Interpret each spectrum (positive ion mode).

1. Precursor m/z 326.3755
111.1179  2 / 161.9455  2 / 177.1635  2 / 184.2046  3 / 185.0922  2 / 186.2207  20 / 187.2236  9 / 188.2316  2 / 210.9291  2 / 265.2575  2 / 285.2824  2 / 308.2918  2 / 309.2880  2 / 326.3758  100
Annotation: Tentatively Didecyl-dimethylammonium, CCCCCCCCCC[N+](C)(C)CCCCCCCCCC or a related isomer (C22H48N, [M]+). Estimated probability 0.58. It comes off at 10.2 min.
Ranked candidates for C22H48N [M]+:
Didecyl-dimethylammonium, CCCCCCCCCC[N+](C)(C)CCCCCCCCCC (0.58)
something else (0.42)
Peak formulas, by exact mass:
326.3758: C22H48N+ precursor
186.2207: C12H28N+
184.2046: C12H26N+
111.1179: C8H15+

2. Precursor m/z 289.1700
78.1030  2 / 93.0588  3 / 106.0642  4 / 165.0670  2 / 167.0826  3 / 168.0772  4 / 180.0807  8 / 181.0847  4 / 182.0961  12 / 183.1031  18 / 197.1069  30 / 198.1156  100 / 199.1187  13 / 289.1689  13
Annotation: Tentatively DTPD, Cc1ccccc1Nc1ccc(Nc2ccccc2C)cc1 (C20H20N2, [M+H]+). Likely class: Benzene and substituted derivatives. Estimated probability 0.66. It comes off at 9.9 min.
Ranked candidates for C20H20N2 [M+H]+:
DTPD, Cc1ccccc1Nc1ccc(Nc2ccccc2C)cc1 (0.66)
1-N,4-N-bis(4-methylphenyl)benzene-1,4-diamine, Cc1ccc(Nc2ccc(Nc3ccc(C)cc3)cc2)cc1 (0.08)
1-N,4-N-bis(3-methylphenyl)benzene-1,4-diamine, Cc1cccc(Nc2ccc(Nc3cccc(C)c3)cc2)c1 (0.03)
something else (0.23)
Peak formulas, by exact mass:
289.1689: C20H21N2+ precursor
197.1069: C13H13N2+
182.0961: C13H12N+
180.0807: C13H10N+
106.0642: C7H8N+

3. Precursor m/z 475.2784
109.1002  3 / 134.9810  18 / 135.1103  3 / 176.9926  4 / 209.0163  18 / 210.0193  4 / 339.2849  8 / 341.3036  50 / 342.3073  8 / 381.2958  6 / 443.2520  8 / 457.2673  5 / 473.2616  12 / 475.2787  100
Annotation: Tentative composition C22H45NaO7P+. Likely class: Glycerophospholipids. Estimated probability 0.84. It comes off at 10.7 min.
Peak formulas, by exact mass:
475.2787: C22H45NaO7P+ precursor
457.2673: C22H43NaO6P+
443.2520: C21H41NaO6P+
381.2958: C21H42NaO4+
341.3036: C21H41O3+
339.2849: C19H40NaO3+
176.9926: C3H7NaO5P+
134.9810: CH5NaO4P+
109.1002: C8H13+

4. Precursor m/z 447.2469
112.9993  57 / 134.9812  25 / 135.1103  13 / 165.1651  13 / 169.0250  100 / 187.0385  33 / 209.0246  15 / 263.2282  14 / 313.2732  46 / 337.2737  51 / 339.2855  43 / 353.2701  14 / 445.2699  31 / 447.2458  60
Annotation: Tentative composition C20H41NaO7P+. This spectrum alone may not be enough to confirm it. Estimated probability 0.68. It comes off at 10.8 min.
Ranked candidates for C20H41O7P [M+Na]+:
CCCCCCCCCCCCCCCC(=O)OCC(O)COP(=O)(O)OC (0.39)
something else (0.61)
Peak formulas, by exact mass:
447.2458: C20H41NaO7P+ precursor
339.2855: C19H40NaO3+
313.2732: C19H37O3+
134.9812: CH5NaO4P+

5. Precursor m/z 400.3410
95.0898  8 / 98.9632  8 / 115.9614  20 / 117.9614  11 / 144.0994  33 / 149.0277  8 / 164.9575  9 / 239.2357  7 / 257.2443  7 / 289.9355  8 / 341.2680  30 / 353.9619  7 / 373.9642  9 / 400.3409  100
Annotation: Composition C23H46NO4+; not identified further. It comes off at 9.1 min.

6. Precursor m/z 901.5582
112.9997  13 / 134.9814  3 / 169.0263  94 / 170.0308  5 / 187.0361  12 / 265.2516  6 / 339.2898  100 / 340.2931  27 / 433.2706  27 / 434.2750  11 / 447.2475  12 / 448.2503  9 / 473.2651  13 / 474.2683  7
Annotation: Likely formula C22H43O7P ([2M+H]+, ion C44H87O14P2+). This ion alone may not settle the call. Estimated probability 0.82. It comes off at 9.8 min.
Peak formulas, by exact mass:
339.2898: C21H39O3+
265.2516: C18H33O+
187.0361: C4H12O6P+
169.0263: C4H10O5P+
112.9997: CH6O4P+

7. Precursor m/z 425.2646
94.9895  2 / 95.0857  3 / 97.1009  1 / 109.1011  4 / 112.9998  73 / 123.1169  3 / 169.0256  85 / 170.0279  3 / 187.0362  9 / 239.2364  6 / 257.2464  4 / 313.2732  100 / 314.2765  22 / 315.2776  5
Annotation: Tentatively CCCCCCCCCCCCCCCC(=O)OCC(O)COP(=O)(O)OC or a related isomer (C20H41O7P, [M+H]+). Estimated probability 0.62. It comes off at 9.7 min.
Ranked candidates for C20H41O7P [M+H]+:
CCCCCCCCCCCCCCCC(=O)OCC(O)COP(=O)(O)OC (0.62)
CCCCCCCCCCCCCCCC(=O)OC(CO)COP(=O)(O)OC (in silico) (0.05)
something else (0.33)
Peak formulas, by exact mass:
313.2732: C19H37O3+
257.2464: C16H33O2+
239.2364: C16H31O+
187.0362: C4H12O6P+
169.0256: C4H10O5P+
112.9998: CH6O4P+
109.1011: C8H13+

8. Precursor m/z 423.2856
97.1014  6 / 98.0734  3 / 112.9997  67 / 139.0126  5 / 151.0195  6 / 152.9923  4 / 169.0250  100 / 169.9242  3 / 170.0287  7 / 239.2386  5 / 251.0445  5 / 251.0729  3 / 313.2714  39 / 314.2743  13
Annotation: Fragments with one fitting formula: 139.0126 C5H3N2O3+, 97.1014 C7H13+. Formula candidates: C21H44O6P+ 0.42. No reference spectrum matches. It comes off at 10.6 min.

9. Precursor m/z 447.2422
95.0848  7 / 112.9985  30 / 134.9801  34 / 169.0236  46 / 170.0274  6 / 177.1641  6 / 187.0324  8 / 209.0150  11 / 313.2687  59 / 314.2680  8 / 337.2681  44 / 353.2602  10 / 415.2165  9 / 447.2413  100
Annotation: Precursor loses CH4O to 415.2165. No confident formula. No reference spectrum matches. It comes off at 9.6 min.

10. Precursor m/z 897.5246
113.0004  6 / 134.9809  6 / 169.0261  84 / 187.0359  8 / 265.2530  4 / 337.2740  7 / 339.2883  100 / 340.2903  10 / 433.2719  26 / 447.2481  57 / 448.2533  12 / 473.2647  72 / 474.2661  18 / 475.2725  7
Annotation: Tentative composition C44H83O14P2+. This ion alone may not settle the call. Estimated probability 0.66. It comes off at 9.9 min.
Peak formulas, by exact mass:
447.2481: C22H40O7P+
339.2883: C21H39O3+
337.2740: C21H37O3+
187.0359: C4H12O6P+
169.0261: C4H10O5P+
113.0004: CH6O4P+

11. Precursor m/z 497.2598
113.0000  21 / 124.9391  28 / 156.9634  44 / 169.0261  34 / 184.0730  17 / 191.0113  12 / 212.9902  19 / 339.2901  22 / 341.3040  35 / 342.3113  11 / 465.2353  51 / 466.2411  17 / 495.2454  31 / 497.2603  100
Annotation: Precursor loses CH4O to 465.2353. No confident formula. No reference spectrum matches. It comes off at 10.9 min.

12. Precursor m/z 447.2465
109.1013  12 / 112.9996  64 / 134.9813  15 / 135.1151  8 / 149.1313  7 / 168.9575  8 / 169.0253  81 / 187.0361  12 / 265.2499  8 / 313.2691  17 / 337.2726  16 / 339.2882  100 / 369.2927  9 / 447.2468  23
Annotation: Tentative composition C20H41NaO7P+. This ion alone may not settle the call. Estimated probability 0.69. It comes off at 10.1 min.
Peak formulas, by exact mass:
447.2468: C20H41NaO7P+ precursor
339.2882: C19H40NaO3+
337.2726: C19H38NaO3+
149.1313: C11H17+
134.9813: CH5NaO4P+
109.1013: C8H13+

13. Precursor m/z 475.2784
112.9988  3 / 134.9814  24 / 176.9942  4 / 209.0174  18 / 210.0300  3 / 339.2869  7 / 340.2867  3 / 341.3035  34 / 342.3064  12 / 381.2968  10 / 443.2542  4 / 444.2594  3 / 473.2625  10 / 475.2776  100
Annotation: Tentatively CCCCCCCCCCCCCCCCCC(=O)OCC(O)COP(=O)(O)OC or a related isomer (C22H45O7P, [M+Na]+). Likely class: Glycerophospholipids. Estimated probability 0.67. It comes off at 10.8 min.
Ranked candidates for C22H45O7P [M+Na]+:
CCCCCCCCCCCCCCCCCC(=O)OCC(O)COP(=O)(O)OC (0.67)
something else (0.33)
Peak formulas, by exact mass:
475.2776: C22H45NaO7P+ precursor
443.2542: C21H41NaO6P+
381.2968: C21H42NaO4+
341.3035: C21H41O3+
209.0174: C4H11NaO6P+
134.9814: CH5NaO4P+

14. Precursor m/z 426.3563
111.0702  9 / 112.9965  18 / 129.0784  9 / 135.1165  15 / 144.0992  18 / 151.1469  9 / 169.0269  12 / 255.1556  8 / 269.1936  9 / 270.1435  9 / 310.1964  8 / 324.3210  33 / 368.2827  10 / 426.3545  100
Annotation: Composition C25H48NO4+; not identified further. This scan alone may not settle the call. It comes off at 9.4 min.

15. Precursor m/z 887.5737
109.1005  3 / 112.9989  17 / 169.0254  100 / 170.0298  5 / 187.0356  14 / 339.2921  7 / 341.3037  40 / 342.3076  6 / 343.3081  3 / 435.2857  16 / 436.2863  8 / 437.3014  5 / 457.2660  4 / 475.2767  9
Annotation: Tentative composition C44H89O13P2+. This ion alone may not settle the call. Estimated probability 0.70. It comes off at 10.7 min.
Peak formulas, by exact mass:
341.3037: C21H41O3+
187.0356: C4H12O6P+
169.0254: C4H10O5P+
112.9989: CH6O4P+

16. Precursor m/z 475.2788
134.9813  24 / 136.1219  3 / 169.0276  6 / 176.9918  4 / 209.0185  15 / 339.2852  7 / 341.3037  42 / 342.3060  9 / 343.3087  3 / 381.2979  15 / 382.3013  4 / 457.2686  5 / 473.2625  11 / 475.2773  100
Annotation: Tentatively CCCCCCCCCCCCCCCCCC(=O)OCC(O)COP(=O)(O)OC or a related isomer (C22H45O7P, [M+Na]+). Estimated probability 0.67. It comes off at 10.7 min.
Ranked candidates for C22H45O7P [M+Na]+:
CCCCCCCCCCCCCCCCCC(=O)OCC(O)COP(=O)(O)OC (0.67)
something else (0.33)
Peak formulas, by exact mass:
475.2773: C22H45NaO7P+ precursor
457.2686: C22H43NaO6P+
381.2979: C21H42NaO4+
341.3037: C21H41O3+
339.2852: C19H40NaO3+
209.0185: C4H11NaO6P+
176.9918: C3H7NaO5P+
134.9813: CH5NaO4P+

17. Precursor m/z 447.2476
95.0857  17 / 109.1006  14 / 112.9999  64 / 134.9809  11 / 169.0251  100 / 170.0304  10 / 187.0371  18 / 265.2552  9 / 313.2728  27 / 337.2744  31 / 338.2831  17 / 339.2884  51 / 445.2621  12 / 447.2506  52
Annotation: Tentative composition C20H41NaO7P+. This spectrum alone may not be enough to confirm it. Estimated probability 0.64. It comes off at 10.6 min.
Ranked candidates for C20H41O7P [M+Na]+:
CCCCCCCCCCCCCCCC(=O)OCC(O)COP(=O)(O)OC (0.33)
something else (0.67)
Peak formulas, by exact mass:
447.2506: C20H41NaO7P+ precursor
339.2884: C19H40NaO3+
313.2728: C19H37O3+
134.9809: CH5NaO4P+
109.1006: C8H13+
95.0857: C7H11+

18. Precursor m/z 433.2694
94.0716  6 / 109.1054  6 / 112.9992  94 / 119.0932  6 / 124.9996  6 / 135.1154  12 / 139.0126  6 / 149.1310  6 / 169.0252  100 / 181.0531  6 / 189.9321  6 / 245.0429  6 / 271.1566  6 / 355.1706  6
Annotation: Tentative composition C22H42O6P+. Estimated probability 0.54. It comes off at 9.8 min.
Ranked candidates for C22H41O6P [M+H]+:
CCCCCCCCC=CCCCCCCCC(=O)OCC1COP(=O)(OC)O1 (0.15)
something else (0.85)
Peak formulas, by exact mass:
169.0252: C4H10O5P+
149.1310: C11H17+
135.1154: C10H15+
124.9996: C2H6O4P+
112.9992: CH6O4P+

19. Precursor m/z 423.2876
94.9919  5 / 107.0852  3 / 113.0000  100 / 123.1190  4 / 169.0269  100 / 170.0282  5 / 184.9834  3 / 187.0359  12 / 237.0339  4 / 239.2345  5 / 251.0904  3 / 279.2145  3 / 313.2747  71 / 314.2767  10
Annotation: Formula candidates: C21H44O6P+ 0.35. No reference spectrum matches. It comes off at 10.9 min.

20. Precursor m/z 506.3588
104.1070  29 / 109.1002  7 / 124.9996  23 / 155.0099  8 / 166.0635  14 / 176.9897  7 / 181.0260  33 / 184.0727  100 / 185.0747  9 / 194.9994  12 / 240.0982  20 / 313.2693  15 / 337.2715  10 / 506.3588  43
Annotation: Tentatively the lipid LPC O-18:2 (C26H52NO6P, [M+H]+). Estimated probability 0.69. It comes off at 9.1 min.
Peak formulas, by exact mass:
506.3588: C26H53NO6P+ precursor
337.2715: C21H37O3+
240.0982: C8H19NO5P+
184.0727: C5H15NO4P+
181.0260: C5H10O5P+
155.0099: C3H8O5P+
124.9996: C2H6O4P+
109.1002: C8H13+
104.1070: C5H14NO+

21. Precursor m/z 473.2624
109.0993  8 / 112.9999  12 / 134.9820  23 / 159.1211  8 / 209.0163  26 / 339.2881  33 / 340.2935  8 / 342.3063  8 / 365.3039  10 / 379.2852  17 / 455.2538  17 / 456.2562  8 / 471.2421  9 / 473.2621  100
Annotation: Tentative composition C22H43NaO7P+. It comes off at 10.4 min.

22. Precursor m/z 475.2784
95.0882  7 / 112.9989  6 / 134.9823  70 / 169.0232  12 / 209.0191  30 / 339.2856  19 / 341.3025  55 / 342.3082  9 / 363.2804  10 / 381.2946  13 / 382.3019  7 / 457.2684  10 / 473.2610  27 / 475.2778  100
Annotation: Tentatively CCCCCCCCCCCCCCCCCC(=O)OCC(O)COP(=O)(O)OC or a related isomer (C22H45O7P, [M+Na]+). Likely class: Glycerophospholipids. Estimated probability 0.67. It comes off at 10.6 min.
Ranked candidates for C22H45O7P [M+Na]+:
CCCCCCCCCCCCCCCCCC(=O)OCC(O)COP(=O)(O)OC (0.67)
something else (0.33)
Peak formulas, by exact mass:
475.2778: C22H45NaO7P+ precursor
457.2684: C22H43NaO6P+
381.2946: C21H42NaO4+
341.3025: C21H41O3+
339.2856: C19H40NaO3+
134.9823: CH5NaO4P+

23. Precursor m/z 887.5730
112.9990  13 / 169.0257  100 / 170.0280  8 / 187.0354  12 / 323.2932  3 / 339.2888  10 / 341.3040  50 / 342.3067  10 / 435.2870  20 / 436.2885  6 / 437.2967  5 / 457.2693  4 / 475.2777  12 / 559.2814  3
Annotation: Tentative composition C44H89O13P2+. This ion alone may not settle the call. Estimated probability 0.87. It comes off at 10.7 min.
Peak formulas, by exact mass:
341.3040: C21H41O3+
339.2888: C21H39O3+
187.0354: C4H12O6P+
169.0257: C4H10O5P+
112.9990: CH6O4P+

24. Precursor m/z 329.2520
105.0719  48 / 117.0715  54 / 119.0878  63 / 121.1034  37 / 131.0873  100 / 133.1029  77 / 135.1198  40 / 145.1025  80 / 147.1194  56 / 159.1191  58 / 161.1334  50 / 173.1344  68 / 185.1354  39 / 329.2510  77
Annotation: No confident formula. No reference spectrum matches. It comes off at 10.8 min.

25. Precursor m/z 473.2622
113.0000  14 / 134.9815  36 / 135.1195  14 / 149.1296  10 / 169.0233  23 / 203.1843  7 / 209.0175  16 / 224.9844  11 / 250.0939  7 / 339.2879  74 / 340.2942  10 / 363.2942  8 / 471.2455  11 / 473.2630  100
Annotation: Likely formula C22H43O7P ([M+Na]+, ion C22H43NaO7P+). Likely class: Glycerophospholipids. This scan alone may not settle the call. Estimated probability 0.90. It comes off at 9.8 min.
Ranked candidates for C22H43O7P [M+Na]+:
CCCCCCCCC=CCCCCCCCC(=O)OCC(O)COP(=O)(O)OC (0.47)
CCCCCCCCC=CCCCCCCCC(=O)OC(CO)COP(=O)(O)OC (0.08)
(2-methoxy-3-phosphonooxypropyl) (Z)-octadec-9-enoate, CCCCCCCCC=CCCCCCCCC(=O)OCC(COP(=O)(O)O)OC (0.03)
something else (0.42)
Peak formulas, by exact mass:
473.2630: C22H43NaO7P+ precursor
209.0175: C4H11NaO6P+
134.9815: CH5NaO4P+

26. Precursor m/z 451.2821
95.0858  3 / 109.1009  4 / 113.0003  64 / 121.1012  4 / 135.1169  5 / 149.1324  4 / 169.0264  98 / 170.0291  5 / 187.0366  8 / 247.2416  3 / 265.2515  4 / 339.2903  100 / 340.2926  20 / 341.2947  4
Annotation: Tentatively CCCCCCCCC=CCCCCCCCC(=O)OCC(O)COP(=O)(O)OC or a related isomer (C22H43O7P, [M+H]+). Likely class: Glycerophospholipids. Estimated probability 0.53. It comes off at 9.9 min.
Ranked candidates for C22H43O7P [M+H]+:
CCCCCCCCC=CCCCCCCCC(=O)OCC(O)COP(=O)(O)OC (0.53)
CCCCCCCCC=CCCCCCCCC(=O)OC(CO)COP(=O)(O)OC (0.08)
something else (0.39)
Peak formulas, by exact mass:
339.2903: C21H39O3+
187.0366: C4H12O6P+
169.0264: C4H10O5P+
149.1324: C11H17+
135.1169: C10H15+
121.1012: C9H13+
113.0003: CH6O4P+

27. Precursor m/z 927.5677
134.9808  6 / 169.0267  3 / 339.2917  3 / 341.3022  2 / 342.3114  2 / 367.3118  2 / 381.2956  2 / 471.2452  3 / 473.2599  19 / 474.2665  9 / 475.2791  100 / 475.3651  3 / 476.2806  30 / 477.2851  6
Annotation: Tentative composition C44H90NaO14P2+. Likely class: Glycerophospholipids. Estimated probability 0.88. It comes off at 10.7 min.
Peak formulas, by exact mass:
134.9808: CH5NaO4P+

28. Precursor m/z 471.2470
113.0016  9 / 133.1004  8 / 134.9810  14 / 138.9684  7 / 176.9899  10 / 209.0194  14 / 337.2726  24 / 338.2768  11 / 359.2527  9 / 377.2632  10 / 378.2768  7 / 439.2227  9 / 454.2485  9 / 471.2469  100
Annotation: Tentative composition C22H41NaO7P+. This ion alone may not settle the call. It comes off at 9.3 min.

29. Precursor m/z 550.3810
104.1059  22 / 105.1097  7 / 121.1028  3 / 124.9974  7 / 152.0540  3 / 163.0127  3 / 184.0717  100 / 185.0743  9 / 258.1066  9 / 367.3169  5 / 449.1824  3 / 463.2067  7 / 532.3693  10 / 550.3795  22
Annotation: Likely the lipid LPC 20:1 (C28H56NO7P, [M+H]+). This scan alone may not settle the call. Estimated probability 0.78. It comes off at 9.6 min.
Peak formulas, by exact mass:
550.3795: C28H57NO7P+ precursor
367.3169: C23H43O3+
184.0717: C5H15NO4P+
104.1059: C5H14NO+

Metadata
Species: Homo sapiens
Instrument: maXis
Method: aqueous extract, maXis
Material: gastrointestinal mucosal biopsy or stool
Study: Human dataset
